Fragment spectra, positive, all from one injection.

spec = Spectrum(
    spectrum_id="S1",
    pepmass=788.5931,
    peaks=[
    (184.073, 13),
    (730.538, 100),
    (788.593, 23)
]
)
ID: Ion formula probably C42H83N3O8P+. Retention time: 5.6 min.
Candidates for C42H82N3O8P [M+H]+, with the chance of each: CCCCCCCCCCCCCCCC(=O)OCC(COP(=O)([O-])OCC[N+](C)(C)C)OC(=O)CCCCCCCCCCCCC1(CCCC)N=N1, p=0.14; CCCCCCCCCCCCCCCCCC(=O)OCC(COP(=O)([O-])OCC[N+](C)(C)C)OC(=O)CCCCCCCCCCC1(CCCC)N=N1, p=0.05; CCCCCCCCCCCCCCCCCC(=O)OCC(COP(=O)([O-])OCC[N+](C)(C)C)OC(=O)CCCCC1(CCCCCCCCCC)N=N1, p=0.03; other, p=0.78
Peak formulas, by exact mass: 184.073: C5H15NO4P+; 730.538: C40H77NO8P+ (loss of C2H6N2); 788.593: C42H83N3O8P+ precursor

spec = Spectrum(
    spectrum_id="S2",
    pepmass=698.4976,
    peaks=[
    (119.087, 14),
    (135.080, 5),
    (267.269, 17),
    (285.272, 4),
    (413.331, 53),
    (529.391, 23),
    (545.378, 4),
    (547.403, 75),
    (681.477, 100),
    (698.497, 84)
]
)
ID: Ion formula probably C42H68NO7+. Retention time: 5.8 min.
Peak formulas, by exact mass: 135.080: C9H11O+; 267.269: C18H35O+; 413.331: C27H43NO2+•; 529.391: C33H53O5+ (loss of C9H15NO2); 547.403: C36H53NO3+•; 681.477: C42H65O7+ (loss of NH3); 698.497: C42H68NO7+ precursor

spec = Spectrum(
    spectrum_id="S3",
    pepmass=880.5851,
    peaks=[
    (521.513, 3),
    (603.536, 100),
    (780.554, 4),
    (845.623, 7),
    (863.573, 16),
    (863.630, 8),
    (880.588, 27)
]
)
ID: Probably PI 36:2, C45H83O13P, as [M+NH4]+. Retention time: 5.9 min.
Peak formulas, by exact mass: 603.536: C39H71O4+; 780.554: C44H79NO8P+ (loss of CH8O5); 880.588: C45H87NO13P+ precursor

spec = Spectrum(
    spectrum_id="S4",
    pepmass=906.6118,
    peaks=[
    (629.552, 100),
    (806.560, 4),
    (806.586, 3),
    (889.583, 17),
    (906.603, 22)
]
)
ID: A weak lead: PI 38:3, C47H85O13P, [M+NH4]+. Retention time: 6.2 min.
Peak formulas, by exact mass: 629.552: C41H73O4+; 889.583: C47H86O13P+ (loss of NH3); 906.603: C47H89NO13P+ precursor

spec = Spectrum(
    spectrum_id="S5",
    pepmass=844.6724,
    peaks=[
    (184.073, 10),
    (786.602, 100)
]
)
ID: Likely formula C48H94NO8P ([M+H]+, ion C48H95NO8P+). Retention time: 6.8 min.
Peak formulas, by exact mass: 184.073: C5H15NO4P+; 786.602: C44H85NO8P+ (loss of C4H10)

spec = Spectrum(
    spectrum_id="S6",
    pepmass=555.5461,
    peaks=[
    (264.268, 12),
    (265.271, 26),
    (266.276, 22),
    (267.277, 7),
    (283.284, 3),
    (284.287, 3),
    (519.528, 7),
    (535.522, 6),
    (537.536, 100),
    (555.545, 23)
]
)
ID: Losses from the precursor: H2O to 537.536. Candidate ion formulas, none certain: C34H71N2O3+ (40% of fragment height). Top candidate: [M+H]+ of C34H70N2O3. Under C34H71N2O3+: fragments: 537.536 C34H69N2O2+, 264.268 C18H34N+. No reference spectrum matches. Retention time: 7.1 min.

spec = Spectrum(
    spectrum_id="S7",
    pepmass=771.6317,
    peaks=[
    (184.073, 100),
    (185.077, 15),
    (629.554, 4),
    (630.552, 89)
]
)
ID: A weak lead: SM 39:2;O2, C44H87N2O6P, [M+H]+. Retention time: 7.3 min.
Peak formulas, by exact mass: 184.073: C5H15NO4P+

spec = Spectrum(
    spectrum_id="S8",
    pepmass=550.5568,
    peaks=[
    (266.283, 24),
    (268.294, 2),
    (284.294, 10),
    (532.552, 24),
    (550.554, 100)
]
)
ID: Likely formula C36H71NO2 ([M+H]+, ion C36H72NO2+). Retention time: 7.6 min.
Candidates for C36H71NO2 [M+H]+, with the chance of each: N-[(E,2S,3R)-3-hydroxyoctadec-4-en-2-yl]octadecanamide, CCCCCCCCCCCCCC=CC(O)C(C)NC(=O)CCCCCCCCCCCCCCCCC, p=0.06; other, p=0.94
Peak formulas, by exact mass: 266.283: C18H36N+; 284.294: C18H38NO+; 550.554: C36H72NO2+ precursor

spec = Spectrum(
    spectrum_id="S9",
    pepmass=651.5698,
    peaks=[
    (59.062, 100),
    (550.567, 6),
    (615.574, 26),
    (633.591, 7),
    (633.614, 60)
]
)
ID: Likely inorganic or metal-containing ion. Retention time: 7.6 min.

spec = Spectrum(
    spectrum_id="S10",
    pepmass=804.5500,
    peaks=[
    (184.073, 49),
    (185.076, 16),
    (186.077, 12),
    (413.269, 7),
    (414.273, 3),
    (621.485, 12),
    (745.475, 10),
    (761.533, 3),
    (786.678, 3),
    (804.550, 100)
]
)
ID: Ion formula probably C44H80NNaO8P+. Retention time: 8.0 min.
Peak formulas, by exact mass: 413.269: C26H37O4+; 414.273: C20H42NNaO4P+; 745.475: C41H71NaO8P+ (loss of C3H9N); 804.550: C44H80NNaO8P+ precursor

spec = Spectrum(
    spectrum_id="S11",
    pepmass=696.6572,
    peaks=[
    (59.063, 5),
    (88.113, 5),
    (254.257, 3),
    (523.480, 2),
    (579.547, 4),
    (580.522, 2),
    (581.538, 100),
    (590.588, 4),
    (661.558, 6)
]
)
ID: Likely inorganic or metal-containing ion. Retention time: 8.2 min.

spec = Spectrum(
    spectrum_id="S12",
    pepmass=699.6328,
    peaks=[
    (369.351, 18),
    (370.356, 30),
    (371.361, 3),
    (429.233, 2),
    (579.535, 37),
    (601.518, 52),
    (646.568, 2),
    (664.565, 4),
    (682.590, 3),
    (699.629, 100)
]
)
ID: Likely inorganic or metal-containing ion. Retention time: 8.7 min.

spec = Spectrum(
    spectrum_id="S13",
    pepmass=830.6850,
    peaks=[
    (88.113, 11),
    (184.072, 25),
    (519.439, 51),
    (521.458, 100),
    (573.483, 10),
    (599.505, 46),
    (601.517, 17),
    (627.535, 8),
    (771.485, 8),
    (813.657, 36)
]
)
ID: Losses from the precursor: NH3 to 813.657. By mass alone: 88.113 C5H14N+. No formula scored well. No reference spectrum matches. Retention time: 9.1 min.

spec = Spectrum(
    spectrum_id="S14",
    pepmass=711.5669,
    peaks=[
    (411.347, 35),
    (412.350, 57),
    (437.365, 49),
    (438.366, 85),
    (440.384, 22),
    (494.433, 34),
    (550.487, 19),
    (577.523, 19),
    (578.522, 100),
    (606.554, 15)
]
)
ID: Ion formula probably C47H76NaO3+. Another ion of the same compound would help confirm this. Retention time: 9.2 min.

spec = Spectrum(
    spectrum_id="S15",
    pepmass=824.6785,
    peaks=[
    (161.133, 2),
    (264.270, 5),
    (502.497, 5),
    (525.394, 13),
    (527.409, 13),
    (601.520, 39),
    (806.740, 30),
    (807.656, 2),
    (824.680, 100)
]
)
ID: Ion formula probably C52H90NO6+. Retention time: 9.3 min.
Peak formulas, by exact mass: 161.133: C12H17+; 264.270: C18H34N+; 502.497: C34H64NO+; 525.394: C34H53O4+; 527.409: C34H55O4+; 601.520: C39H69O4+; 824.680: C52H90NO6+ precursor

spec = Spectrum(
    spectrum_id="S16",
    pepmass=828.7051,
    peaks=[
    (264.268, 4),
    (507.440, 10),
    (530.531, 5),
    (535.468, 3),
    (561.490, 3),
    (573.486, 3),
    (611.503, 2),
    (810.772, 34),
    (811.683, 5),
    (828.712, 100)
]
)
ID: Ion formula probably C52H94NO6+. Retention time: 9.7 min.

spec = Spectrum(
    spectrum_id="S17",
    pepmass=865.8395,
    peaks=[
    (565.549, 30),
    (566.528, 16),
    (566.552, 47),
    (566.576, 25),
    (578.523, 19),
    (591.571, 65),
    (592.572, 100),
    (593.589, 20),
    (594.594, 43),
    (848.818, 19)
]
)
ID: Ion formula probably C55H110NO5+. Class: Glycerolipids. What was isolated is the M+1 isotope of that ion. Retention time: 11.2 min.

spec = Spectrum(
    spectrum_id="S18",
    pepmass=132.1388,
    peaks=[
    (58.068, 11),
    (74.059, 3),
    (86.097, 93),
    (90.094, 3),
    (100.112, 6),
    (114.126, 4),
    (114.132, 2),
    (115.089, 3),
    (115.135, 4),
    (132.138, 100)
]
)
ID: Ion formula probably C7H18NO+. This spectrum alone may not be enough to confirm it. Retention time: 11.4 min.

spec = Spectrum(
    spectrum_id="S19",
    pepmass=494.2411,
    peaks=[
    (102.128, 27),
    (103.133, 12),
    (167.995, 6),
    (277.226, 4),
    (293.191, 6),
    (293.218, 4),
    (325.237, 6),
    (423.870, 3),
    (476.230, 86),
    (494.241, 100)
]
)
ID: Losses from the precursor: H2O to 476.230. By mass alone: 102.128 C6H16N+. No formula scored well. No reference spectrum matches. Retention time: 11.4 min.

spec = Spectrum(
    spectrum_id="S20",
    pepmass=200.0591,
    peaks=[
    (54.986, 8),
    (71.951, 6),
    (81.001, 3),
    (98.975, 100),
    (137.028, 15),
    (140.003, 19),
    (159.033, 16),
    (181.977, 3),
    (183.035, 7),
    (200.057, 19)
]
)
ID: Likely calcium adduct ion: CaC7H14NO3+. Retention time: 11.5 min.

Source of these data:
Source: Homo sapiens
Run details: clinical group: diabetic; method: reversed-phase LC-MS positive mode QTOF; neuropathy: absent; material: plasma
Project: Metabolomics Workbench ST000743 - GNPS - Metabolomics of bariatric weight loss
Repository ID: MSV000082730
